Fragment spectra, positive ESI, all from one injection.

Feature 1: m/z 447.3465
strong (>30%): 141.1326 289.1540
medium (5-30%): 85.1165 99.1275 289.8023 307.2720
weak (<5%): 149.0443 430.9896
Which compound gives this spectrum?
Ion formula probably C28H47O4+. This scan alone may not settle the call. Some main peaks are unassigned, so the spectrum may be mixed. RT = 2899 s

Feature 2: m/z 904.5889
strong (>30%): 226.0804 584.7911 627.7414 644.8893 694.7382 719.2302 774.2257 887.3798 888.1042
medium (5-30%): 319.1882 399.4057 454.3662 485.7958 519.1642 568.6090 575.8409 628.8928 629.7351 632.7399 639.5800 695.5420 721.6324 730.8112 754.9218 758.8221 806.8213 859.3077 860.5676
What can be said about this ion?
Ion formula probably C47H87NO13P+. Some main peaks are unassigned, so the spectrum may be mixed. RT = 3086 s

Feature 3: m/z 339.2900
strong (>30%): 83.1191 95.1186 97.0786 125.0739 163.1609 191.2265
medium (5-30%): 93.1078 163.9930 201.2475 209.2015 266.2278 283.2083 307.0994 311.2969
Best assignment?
Ion formula probably C21H39O3+. This scan alone may not settle the call. RT = 2906 s

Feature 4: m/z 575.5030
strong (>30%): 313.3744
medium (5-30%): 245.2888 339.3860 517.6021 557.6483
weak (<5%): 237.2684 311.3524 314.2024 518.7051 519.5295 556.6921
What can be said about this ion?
Ion formula C37H67O4+; adduct and structure open. This scan alone may not settle the call. Some main peaks are unassigned, so the spectrum may be mixed. RT = 2924 s

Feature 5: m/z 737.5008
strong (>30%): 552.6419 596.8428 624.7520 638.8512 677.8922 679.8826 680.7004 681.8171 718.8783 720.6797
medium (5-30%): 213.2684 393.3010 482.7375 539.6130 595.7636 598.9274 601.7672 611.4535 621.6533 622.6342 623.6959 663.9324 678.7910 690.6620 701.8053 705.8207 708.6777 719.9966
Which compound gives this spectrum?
Ion formula probably C37H74N2O10P+. This scan alone may not settle the call. Some main peaks are unassigned, so the spectrum may be mixed. RT = 2998 s

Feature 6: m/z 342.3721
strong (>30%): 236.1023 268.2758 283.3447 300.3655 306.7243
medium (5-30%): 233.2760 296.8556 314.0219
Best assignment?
Ion formula probably C22H48NO+. This scan alone may not settle the call. Some main peaks are unassigned, so the spectrum may be mixed. RT = 3208 s

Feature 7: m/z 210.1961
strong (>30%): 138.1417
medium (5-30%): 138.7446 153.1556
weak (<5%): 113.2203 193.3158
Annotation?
Ion formula C12H24N3+; adduct and structure open. This scan alone may not settle the call. RT = 3141 s

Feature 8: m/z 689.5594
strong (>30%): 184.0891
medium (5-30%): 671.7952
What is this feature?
Ion formula probably C38H78N2O6P+. This scan alone may not settle the call. RT = 2941 s

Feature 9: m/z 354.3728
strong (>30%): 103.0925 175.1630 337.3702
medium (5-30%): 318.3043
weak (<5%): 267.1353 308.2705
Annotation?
Ion formula probably C23H48NO+. Some main peaks are unassigned, so the spectrum may be mixed. RT = 2897 s

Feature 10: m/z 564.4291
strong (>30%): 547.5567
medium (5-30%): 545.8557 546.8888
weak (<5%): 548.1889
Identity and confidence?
Ion formula C30H62NO6S+; adduct and structure open. This scan alone may not settle the call. Some main peaks are unassigned, so the spectrum may be mixed. RT = 3049 s

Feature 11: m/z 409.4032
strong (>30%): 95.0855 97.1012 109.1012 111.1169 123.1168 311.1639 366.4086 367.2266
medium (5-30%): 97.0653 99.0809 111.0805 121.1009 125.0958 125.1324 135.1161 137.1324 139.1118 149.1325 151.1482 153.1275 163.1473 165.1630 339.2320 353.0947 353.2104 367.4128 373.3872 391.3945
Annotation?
Likely formula C27H52O2 ([M+H]+, ion C27H53O2+). This scan alone may not settle the call. RT = 3077 s.
Assigned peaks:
- 95.0855 C7H11+
- 97.0653 C6H9O+
- 97.1012 C7H13+
- 99.0809 C6H11O+
- 109.1012 C8H13+
- 111.0805 C7H11O+
- 111.1169 C8H15+
- 121.1009 C9H13+
- 123.1168 C9H15+
- 125.0958 C8H13O+
- 125.1324 C9H17+
- 135.1161 C10H15+
- 137.1324 C10H17+
- 139.1118 C9H15O+
- 149.1325 C11H17+
- 151.1482 C11H19+
- 153.1275 C10H17O+
- 163.1473 C12H19+
- 165.1630 C12H21+
- 391.3945 C27H51O+ loss of H2O

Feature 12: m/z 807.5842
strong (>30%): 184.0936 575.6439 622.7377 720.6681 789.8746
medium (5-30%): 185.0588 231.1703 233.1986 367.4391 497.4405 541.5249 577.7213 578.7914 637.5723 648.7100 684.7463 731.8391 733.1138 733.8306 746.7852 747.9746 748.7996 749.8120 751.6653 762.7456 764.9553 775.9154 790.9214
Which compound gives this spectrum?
Ion formula probably C42H84N2O10P+. This scan alone may not settle the call. Some main peaks are unassigned, so the spectrum may be mixed. RT = 3059 s

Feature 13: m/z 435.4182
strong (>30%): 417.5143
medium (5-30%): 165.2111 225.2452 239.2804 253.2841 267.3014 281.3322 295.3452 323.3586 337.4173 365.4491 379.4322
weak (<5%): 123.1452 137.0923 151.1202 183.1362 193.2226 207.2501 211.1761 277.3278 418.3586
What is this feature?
Ion formula C29H55O2+; adduct and structure open. This scan alone may not settle the call. Some main peaks are unassigned, so the spectrum may be mixed. RT = 3183 s

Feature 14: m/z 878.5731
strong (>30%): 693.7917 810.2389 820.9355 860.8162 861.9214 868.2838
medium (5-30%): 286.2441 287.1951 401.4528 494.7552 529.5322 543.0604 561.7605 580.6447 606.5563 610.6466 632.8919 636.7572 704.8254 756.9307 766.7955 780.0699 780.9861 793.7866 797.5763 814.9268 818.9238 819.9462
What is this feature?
Ion formula probably C45H85NO13P+. Some main peaks are unassigned, so the spectrum may be mixed. RT = 2913 s

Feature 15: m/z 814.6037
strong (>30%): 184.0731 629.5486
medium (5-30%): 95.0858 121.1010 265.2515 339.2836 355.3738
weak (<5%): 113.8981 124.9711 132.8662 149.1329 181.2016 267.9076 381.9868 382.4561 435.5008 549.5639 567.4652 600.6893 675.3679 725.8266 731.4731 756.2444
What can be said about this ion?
By mass alone: 121.1010 C9H13+, 95.0858 C7H11+. RT = 3159 s

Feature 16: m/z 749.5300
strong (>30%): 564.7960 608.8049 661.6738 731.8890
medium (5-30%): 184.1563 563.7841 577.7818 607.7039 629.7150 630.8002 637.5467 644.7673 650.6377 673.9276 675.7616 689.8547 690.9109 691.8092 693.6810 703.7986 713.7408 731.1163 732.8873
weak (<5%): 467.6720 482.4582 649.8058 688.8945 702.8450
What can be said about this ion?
Ion formula probably C40H78O10P+. Another ion of the same compound would help confirm this. Some main peaks are unassigned, so the spectrum may be mixed. RT = 3070 s

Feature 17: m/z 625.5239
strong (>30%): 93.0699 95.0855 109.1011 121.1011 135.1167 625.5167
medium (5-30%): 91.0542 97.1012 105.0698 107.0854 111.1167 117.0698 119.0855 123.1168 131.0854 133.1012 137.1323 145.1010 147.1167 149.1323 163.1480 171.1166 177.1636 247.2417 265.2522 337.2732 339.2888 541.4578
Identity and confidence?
By mass alone: 171.1166 C13H15+, 163.1480 C12H19+, 149.1323 C11H17+, 147.1167 C11H15+, 145.1010 C11H13+, 137.1323 C10H17+, 135.1167 C10H15+, 133.1012 C10H13+, 131.0854 C10H11+, 123.1168 C9H15+, 121.1011 C9H13+, 119.0855 C9H11+, 117.0698 C9H9+, 111.1167 C8H15+, 109.1011 C8H13+, 107.0854 C8H11+, 105.0698 C8H9+, 97.1012 C7H13+, 95.0855 C7H11+, 93.0699 C7H9+, 91.0542 C7H7+. Commonly read as 91.0542 (benzyl or tropylium), though other structures fit. RT = 2904 s

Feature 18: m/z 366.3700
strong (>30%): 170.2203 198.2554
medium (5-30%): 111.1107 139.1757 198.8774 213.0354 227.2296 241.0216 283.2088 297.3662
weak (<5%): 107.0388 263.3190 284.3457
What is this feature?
Ion formula probably C24H48NO+. This scan alone may not settle the call. Some main peaks are unassigned, so the spectrum may be mixed. RT = 3064 s

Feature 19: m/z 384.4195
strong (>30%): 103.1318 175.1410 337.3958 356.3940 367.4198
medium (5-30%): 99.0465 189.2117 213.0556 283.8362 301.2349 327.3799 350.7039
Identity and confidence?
Ion formula probably C25H54NO+. Some main peaks are unassigned, so the spectrum may be mixed. RT = 2925 s

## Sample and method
Sample origin: Homo sapiens
MS platform: LTQ Orbitrap Velos
Study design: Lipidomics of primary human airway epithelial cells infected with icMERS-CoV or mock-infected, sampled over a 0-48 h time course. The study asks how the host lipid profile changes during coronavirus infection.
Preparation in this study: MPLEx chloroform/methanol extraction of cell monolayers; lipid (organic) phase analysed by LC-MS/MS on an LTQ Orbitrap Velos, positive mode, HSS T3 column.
Run details: method: lipidomics LC-MS/MS positive mode, HSS T3 column, LTQ Orbitrap Velos; time: 48 h; material: primary human airway epithelial cells; treatment: mock infection
Study: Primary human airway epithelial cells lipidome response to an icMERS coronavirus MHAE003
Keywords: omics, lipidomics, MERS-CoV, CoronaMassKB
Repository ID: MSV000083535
